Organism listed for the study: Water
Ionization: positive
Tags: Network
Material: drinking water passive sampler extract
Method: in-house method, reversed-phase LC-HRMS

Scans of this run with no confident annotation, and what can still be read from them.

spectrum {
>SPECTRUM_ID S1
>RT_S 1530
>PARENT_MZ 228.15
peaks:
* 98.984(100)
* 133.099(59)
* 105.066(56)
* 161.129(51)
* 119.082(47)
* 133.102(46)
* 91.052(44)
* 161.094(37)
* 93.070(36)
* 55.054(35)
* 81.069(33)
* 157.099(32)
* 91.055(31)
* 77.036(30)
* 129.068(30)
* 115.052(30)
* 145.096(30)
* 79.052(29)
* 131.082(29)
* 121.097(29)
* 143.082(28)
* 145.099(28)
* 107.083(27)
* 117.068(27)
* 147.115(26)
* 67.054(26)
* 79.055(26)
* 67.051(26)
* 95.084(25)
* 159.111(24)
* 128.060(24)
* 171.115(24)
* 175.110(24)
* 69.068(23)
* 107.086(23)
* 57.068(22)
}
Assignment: Small ions: 121.097 C4H13N2O2+, 93.070 C7H9+, 55.054 C4H7+.

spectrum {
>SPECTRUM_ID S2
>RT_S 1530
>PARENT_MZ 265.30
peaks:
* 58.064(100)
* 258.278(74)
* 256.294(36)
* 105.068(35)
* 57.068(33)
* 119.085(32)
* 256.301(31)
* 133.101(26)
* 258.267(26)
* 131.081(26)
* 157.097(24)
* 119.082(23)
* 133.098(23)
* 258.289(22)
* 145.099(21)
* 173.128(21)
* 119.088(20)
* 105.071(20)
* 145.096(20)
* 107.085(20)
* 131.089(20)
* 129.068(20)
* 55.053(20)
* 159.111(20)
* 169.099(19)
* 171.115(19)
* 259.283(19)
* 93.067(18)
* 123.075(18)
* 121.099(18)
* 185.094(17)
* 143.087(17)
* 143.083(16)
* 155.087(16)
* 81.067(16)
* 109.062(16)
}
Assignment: No confident match or formula.

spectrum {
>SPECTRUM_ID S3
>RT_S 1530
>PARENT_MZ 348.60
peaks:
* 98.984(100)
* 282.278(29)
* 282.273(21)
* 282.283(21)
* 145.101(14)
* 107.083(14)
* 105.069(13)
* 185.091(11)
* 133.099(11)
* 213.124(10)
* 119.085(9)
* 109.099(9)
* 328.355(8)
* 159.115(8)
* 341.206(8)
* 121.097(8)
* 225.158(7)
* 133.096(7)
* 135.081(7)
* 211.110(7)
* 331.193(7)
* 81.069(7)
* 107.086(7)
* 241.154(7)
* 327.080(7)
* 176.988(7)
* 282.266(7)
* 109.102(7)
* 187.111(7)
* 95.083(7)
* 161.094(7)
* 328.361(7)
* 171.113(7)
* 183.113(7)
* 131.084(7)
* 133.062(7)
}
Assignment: Small ions: 135.081 C9H11O+, 121.097 C4H13N2O2+, 119.085 C9H11+.

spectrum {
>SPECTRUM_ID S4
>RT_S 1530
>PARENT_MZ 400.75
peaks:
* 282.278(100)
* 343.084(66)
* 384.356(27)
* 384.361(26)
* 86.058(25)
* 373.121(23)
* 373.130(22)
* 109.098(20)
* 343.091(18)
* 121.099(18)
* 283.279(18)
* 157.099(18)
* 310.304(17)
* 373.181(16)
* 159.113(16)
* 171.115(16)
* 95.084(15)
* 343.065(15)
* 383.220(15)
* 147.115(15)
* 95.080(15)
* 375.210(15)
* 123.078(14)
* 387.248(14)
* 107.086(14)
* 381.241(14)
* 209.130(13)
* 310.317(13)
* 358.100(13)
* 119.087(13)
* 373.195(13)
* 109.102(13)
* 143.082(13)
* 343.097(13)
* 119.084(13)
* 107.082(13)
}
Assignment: Small ions: 159.113 C7H15N2O2+, 143.082 C6H11N2O2+, 107.082 C3H11N2O2+.

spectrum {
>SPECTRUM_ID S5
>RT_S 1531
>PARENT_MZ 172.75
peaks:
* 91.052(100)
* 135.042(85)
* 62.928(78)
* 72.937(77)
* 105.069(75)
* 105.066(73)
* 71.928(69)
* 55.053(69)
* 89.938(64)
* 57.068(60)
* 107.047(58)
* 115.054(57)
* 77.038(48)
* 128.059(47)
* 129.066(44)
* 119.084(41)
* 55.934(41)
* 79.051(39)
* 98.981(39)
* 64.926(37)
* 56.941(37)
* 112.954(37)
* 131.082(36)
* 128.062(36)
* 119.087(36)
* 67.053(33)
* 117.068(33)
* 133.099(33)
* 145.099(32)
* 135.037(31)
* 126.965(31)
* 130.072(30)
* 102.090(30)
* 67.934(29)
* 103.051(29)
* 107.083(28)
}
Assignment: No confident match or formula.

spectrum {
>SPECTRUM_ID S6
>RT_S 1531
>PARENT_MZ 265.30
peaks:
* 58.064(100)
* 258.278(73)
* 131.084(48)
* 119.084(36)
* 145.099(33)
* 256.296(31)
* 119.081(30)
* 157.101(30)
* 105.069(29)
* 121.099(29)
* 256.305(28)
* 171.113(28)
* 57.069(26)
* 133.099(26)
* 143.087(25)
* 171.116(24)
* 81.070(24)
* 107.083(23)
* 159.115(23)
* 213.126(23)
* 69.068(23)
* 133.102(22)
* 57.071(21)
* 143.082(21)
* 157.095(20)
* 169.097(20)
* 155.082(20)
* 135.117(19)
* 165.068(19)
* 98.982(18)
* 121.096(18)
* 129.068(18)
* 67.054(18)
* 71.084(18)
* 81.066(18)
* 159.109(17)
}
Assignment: Unassigned.

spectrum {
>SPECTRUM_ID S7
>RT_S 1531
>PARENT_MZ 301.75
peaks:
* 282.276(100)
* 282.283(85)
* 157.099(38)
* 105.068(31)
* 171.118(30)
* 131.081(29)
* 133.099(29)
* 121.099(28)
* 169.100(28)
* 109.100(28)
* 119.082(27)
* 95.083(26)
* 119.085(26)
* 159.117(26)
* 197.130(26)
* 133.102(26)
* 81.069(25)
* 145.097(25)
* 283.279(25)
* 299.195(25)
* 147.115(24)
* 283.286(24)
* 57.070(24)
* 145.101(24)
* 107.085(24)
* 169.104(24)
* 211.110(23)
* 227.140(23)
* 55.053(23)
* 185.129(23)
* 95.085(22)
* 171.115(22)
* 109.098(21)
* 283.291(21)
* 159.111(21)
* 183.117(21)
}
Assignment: Small ions: 95.085 C7H11+, 57.070 C4H9+.

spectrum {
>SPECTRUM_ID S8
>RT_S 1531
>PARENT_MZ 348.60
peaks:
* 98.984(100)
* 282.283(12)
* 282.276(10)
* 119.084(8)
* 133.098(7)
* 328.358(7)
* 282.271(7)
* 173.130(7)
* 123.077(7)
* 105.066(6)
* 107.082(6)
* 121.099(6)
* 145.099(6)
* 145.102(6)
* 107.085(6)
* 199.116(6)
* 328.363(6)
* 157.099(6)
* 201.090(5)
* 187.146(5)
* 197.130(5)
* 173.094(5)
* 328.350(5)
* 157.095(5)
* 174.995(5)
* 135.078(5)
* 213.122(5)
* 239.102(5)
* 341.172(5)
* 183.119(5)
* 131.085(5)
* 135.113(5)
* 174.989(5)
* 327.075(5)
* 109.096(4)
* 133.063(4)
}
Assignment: Small ions: 107.082 C3H11N2O2+, 105.066 C3H9N2O2+.
